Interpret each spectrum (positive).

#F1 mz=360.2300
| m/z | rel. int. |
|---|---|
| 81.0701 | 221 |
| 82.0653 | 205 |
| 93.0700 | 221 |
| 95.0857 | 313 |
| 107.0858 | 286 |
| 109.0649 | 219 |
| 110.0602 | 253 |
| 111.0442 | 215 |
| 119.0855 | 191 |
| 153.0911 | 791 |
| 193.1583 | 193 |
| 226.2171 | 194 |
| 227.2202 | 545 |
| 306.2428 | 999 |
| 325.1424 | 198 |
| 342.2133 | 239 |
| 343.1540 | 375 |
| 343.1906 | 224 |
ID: Fragments with one fitting formula: 153.0911 C9H13O2+, 119.0855 C9H11+, 111.0442 C6H7O2+, 110.0602 C6H8NO+, 109.0649 C7H9O+, 107.0858 C8H11+, 95.0857 C7H11+, 93.0700 C7H9+, 82.0653 C5H8N+, 81.0701 C6H9+. Observed at 8.5 min.

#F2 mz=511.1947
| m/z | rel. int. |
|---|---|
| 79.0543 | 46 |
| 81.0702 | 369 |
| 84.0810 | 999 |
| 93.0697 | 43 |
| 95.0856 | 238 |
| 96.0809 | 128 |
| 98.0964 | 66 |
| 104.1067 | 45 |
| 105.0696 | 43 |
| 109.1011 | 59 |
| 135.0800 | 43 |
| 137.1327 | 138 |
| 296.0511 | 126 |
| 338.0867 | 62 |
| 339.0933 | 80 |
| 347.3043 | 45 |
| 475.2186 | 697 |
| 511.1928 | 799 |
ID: Losses from the precursor: HCl to 475.2186. Fragments with one fitting formula: 137.1327 C10H17+, 109.1011 C8H13+, 98.0964 C6H12N+, 96.0809 C6H10N+, 95.0856 C7H11+, 84.0810 C5H10N+, 81.0702 C6H9+. Often a marker: 84.0810 (lysine or pipecolate immonium); isomers are possible. Observed at 8.5 min.

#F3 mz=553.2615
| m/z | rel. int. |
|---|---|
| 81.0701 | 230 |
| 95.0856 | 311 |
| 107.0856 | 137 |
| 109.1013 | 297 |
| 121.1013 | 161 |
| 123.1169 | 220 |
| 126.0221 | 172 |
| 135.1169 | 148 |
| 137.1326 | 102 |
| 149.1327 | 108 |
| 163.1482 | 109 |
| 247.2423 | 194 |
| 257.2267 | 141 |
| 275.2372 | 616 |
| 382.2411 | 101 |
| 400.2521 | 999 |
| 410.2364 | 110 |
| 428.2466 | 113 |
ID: Fragments with one fitting formula: 163.1482 C12H19+, 149.1327 C11H17+, 137.1326 C10H17+, 135.1169 C10H15+, 123.1169 C9H15+, 121.1013 C9H13+, 109.1013 C8H13+, 107.0856 C8H11+, 95.0856 C7H11+, 81.0701 C6H9+. Observed at 8.5 min.

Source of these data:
Source given for the study: Ocean Environmental Samples
Instrument: Q Exactive
Method: Q Exactive LC-MS
Project: 220420 PlumesBlooms EnvMetabOrbi
